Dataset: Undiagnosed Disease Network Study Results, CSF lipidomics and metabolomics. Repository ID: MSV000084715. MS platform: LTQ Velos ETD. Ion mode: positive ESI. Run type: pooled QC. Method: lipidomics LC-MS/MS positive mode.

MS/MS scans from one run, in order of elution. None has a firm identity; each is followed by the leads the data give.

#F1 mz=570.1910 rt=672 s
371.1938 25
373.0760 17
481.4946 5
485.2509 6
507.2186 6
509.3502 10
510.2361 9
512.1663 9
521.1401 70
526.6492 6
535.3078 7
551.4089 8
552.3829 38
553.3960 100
Ion formula probably C28H32N3O8S+. This scan alone may not settle the call.

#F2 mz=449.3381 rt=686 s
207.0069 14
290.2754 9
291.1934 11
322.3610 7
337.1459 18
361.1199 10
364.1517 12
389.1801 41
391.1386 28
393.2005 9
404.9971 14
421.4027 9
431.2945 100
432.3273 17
Ion formula probably C26H45N2O4+. This scan alone may not settle the call. Much of the strong signal is not assigned to this ion.

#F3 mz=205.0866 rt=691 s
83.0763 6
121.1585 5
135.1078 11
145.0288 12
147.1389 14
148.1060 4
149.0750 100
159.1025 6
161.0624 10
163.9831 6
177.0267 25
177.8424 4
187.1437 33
Ion formula probably C12H13O3+. This scan alone may not settle the call. Much of the strong signal is not assigned to this ion.

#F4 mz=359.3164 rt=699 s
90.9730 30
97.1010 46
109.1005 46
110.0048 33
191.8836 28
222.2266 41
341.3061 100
Tentatively the lipid MG 18:0 (C21H42O4, [M+H]+).
Annotated peaks: 341.3061: C21H41O3+ (loss of H2O) | 109.1005: C8H13+ | 97.1010: C7H13+

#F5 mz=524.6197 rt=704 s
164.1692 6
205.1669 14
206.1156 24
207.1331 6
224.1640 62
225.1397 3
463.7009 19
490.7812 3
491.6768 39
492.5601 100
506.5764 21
Likely inorganic or metal-containing ion. This scan alone may not settle the call.

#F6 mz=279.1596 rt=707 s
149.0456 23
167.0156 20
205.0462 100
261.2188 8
Ion formula C16H23O4+; adduct and structure open. This scan alone may not settle the call. Much of the strong signal is not assigned to this ion.

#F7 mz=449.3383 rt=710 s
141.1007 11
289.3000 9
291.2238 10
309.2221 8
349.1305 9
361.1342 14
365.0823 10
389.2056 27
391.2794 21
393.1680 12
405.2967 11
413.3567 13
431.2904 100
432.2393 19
Ion formula probably C26H45N2O4+. This scan alone may not settle the call. Much of the strong signal is not assigned to this ion.

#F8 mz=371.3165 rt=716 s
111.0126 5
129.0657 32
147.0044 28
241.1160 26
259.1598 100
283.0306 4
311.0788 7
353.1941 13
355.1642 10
Ion formula C22H43O4+; adduct and structure open. This scan alone may not settle the call. Much of the strong signal is not assigned to this ion.

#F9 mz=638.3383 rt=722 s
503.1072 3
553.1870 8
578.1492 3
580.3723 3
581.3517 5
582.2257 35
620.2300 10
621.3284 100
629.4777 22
Ion formula C33H54NO7P2+; adduct and structure open. Another ion of the same compound would help confirm this.

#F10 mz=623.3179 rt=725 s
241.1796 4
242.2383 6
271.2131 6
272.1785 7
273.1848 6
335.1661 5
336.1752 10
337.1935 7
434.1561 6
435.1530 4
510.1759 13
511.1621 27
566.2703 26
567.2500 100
Ion formula probably C33H51O7P2+. The selected precursor is its M+2 isotope peak.

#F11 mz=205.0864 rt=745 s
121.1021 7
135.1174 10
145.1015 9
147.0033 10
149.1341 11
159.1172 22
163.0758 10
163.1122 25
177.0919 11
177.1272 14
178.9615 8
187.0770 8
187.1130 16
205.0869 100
Ion formula probably C12H13O3+. This scan alone may not settle the call.

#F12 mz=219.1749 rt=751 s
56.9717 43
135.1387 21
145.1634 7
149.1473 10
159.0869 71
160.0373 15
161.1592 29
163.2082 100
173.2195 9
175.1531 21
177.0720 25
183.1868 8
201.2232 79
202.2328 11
Ion formula probably C15H23O+. This scan alone may not settle the call.

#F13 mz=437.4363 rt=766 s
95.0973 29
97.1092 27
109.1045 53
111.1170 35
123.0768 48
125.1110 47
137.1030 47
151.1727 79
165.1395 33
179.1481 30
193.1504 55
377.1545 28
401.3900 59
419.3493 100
Ion formula C29H57O2+; adduct and structure open. This scan alone may not settle the call. Much of the strong signal is not assigned to this ion.

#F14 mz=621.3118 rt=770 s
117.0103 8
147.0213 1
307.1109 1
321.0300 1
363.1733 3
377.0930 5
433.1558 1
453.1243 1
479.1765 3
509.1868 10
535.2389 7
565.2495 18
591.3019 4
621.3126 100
C33H51O7P2+; most likely C33H50O7P2 as [M+H]+. No structure assigned. This scan alone may not settle the call.
Annotated peaks: 621.3126: precursor | 591.3019: C32H49O6P2+ (loss of CH2O) | 565.2495: C29H43O7P2+ (loss of C4H8) | 535.2389: C28H41O6P2+ (loss of C5H10O) | 509.1868: C25H35O7P2+ (loss of C8H16) | 479.1765: C24H33O6P2+ (loss of C9H18O) | 453.1243: C21H27O7P2+ (loss of C12H24) | 433.1558: C19H31O7P2+ (loss of C14H20) | 377.0930: C15H23O7P2+ | 363.1733: C20H28O4P+ | 321.0300: C11H15O7P2+
Candidates for C33H50O7P2 [M+H]+, with the chance of each: CC(C)(C)c1ccc(OP2OCC3(CO2)COP(=O)(Oc2ccc(C(C)(C)C)cc2C(C)(C)C)OC3)c(C(C)(C)C)c1 (0.29) | CC(C)(C)c1ccc(OP2(=O)OCC3(CO2)COP(=O)(c2ccc(C(C)(C)C)cc2C(C)(C)C)OC3)c(C(C)(C)C)c1 (in silico) (0.03) | something else (0.68)

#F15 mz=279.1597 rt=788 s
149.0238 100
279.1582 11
Tentatively Dibutyl phthalate, CCCCOC(=O)c1ccccc1C(=O)OCCCC or a related isomer (C16H22O4, [M+H]+).
Annotated peaks: 279.1582: precursor | 149.0238: C8H5O3+ (loss of C8H18O)
Candidates for C16H22O4 [M+H]+, with the chance of each: Dibutyl phthalate, CCCCOC(=O)c1ccccc1C(=O)OCCCC (0.52) | Diisobutyl phthalate, CC(C)COC(=O)c1ccccc1C(=O)OCC(C)C (0.07) | MEHP, CCCCC(CC)COC(=O)c1ccccc1C(=O)O (0.05) | something else (0.36)

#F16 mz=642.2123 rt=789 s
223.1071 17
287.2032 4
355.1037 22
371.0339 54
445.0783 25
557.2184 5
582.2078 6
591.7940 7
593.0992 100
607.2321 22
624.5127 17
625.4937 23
Likely siloxane background ion. This scan alone may not settle the call.

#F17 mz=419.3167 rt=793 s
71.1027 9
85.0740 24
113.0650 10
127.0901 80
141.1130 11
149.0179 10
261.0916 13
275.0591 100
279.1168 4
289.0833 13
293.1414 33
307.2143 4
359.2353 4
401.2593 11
Ion formula probably C26H43O4+. This scan alone may not settle the call. Much of the strong signal is not assigned to this ion.

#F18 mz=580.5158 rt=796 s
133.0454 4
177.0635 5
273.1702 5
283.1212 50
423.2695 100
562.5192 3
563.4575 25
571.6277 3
Ion formula probably C32H70NO7+. This scan alone may not settle the call. Much of the strong signal is not assigned to this ion.

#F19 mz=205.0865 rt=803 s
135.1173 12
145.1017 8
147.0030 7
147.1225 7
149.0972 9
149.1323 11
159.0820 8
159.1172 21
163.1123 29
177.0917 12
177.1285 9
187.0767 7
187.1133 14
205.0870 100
Ion formula probably C12H13O3+. This scan alone may not settle the call.

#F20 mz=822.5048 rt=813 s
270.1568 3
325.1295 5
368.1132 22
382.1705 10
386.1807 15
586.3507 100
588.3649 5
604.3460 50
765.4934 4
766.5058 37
C48H69N3NaO7+; most likely C48H69N3O7 as [M+Na]+. No structure assigned. This scan alone may not settle the call.
Annotated peaks: 386.1807: C19H27N2NaO5+• | 368.1132: C20H18NO6+ | 325.1295: C16H21O7+
Candidates for C48H69N3O7 [M+Na]+, with the chance of each: CC(C)(C)c1cc(Cn2c(=O)n(Cc3cc(C(C)(C)C)c(O)c(C(C)(C)C)c3)c(=O)n(Cc3cc(C(C)(C)C)c(O)c(C(C)(C)CO)c3)c2=O)cc(C(C)(C)C)c1O (in silico) (0.05) | CC(C)(C)c1cc(Cn2c(=O)n(Cc3cc(C(C)(C)C)c(O)c(C(C)(C)C)c3)c(=O)n(C(O)c3cc(C(C)(C)C)c(O)c(C(C)(C)C)c3)c2=O)cc(C(C)(C)C)c1O (in silico) (0.03) | CC(C)(C)c1cc(Cn2c(=O)n(Cc3cc(C(C)(C)C)c(O)c(C(C)(C)C)c3)c(=O)n(Cc3cc(C(C)(C)C)c(O)c(C(C)(C)C)c3O)c2=O)cc(C(C)(C)C)c1O (in silico) (0.03) | something else (0.89)

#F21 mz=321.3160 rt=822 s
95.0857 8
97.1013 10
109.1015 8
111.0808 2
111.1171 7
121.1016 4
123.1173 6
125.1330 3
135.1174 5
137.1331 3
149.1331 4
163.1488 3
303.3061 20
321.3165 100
Ion formula C22H41O+; adduct and structure open. Class: Fatty Acyls.
Annotated peaks: 321.3165: precursor | 163.1488: C12H19+ (loss of C10H22O) | 149.1331: C11H17+ (loss of C11H24O) | 137.1331: C10H17+ (loss of C12H24O) | 135.1174: C10H15+ (loss of C12H26O) | 125.1330: C9H17+ (loss of C13H24O) | 123.1173: C9H15+ (loss of C13H26O) | 121.1016: C9H13+ | 111.1171: C8H15+ | 111.0808: C7H11O+ | 109.1015: C8H13+ | 97.1013: C7H13+ | 95.0857: C7H11+

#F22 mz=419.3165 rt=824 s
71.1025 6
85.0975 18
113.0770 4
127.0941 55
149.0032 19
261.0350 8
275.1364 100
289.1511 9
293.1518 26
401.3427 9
Ion formula probably C26H43O4+. This scan alone may not settle the call. Much of the strong signal is not assigned to this ion.

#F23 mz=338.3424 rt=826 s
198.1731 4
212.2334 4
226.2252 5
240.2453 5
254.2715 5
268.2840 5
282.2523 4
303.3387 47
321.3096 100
Ion formula C22H44NO+; adduct and structure open. This scan alone may not settle the call. Much of the strong signal is not assigned to this ion.

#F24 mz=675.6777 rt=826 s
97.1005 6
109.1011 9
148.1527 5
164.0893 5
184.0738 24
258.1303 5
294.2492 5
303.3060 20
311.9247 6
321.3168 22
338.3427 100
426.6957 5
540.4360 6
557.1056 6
Likely the lipid FA 22:1 amide (C22H43NO, [2M+H]+). Another ion of the same compound would help confirm this.
Annotated peaks: 338.3427: C22H44NO+ | 109.1011: C8H13+ | 97.1005: C7H13+

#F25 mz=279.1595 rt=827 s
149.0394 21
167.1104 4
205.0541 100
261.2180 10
Ion formula C16H23O4+; adduct and structure open. This scan alone may not settle the call. Much of the strong signal is not assigned to this ion.

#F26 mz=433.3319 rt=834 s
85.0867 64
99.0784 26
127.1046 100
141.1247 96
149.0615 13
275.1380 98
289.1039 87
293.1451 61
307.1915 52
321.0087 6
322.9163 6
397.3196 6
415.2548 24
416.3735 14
Ion formula probably C27H45O4+. Much of the strong signal is not assigned to this ion.

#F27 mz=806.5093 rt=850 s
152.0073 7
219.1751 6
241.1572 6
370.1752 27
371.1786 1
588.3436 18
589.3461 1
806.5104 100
Tentatively CC(C)Cc1cc(Cn2c(=O)n(Cc3cc(CC(C)C)c(O)c(C(C)(C)C)c3)c(=O)n(Cc3cc(CC(C)C)c(O)c(C(C)(C)C)c3)c2=O)cc(C(C)(C)C)c1O or a related isomer (C48H69N3O6, [M+Na]+).
Annotated peaks: 806.5104: precursor | 588.3436: C35H46N3O5+ | 241.1572: C15H22NaO+ | 219.1751: C15H23O+ | 152.0073: C3H3N3NaO3+
Candidates for C48H69N3O6 [M+Na]+, with the chance of each: Irganox 3114, CC(C)(C)c1cc(Cn2c(=O)n(Cc3cc(C(C)(C)C)c(O)c(C(C)(C)C)c3)c(=O)n(Cc3cc(C(C)(C)C)c(O)c(C(C)(C)C)c3)c2=O)cc(C(C)(C)C)c1O (0.30) | CC(C)Cc1cc(Cn2c(=O)n(Cc3cc(CC(C)C)c(O)c(C(C)(C)C)c3)c(=O)n(Cc3cc(CC(C)C)c(O)c(C(C)(C)C)c3)c2=O)cc(C(C)(C)C)c1O (0.03) | something else (0.67)

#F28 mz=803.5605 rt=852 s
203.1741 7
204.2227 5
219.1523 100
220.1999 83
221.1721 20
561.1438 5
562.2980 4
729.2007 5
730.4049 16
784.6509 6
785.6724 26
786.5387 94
Ion formula probably C48H73N4O6+. The selected precursor is its M+2 isotope peak.

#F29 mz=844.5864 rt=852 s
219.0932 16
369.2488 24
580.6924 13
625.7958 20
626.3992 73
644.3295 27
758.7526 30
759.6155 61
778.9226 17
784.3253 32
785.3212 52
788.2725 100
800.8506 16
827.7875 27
Ion formula probably C49H83NO8P+. Much of the strong signal is not assigned to this ion.
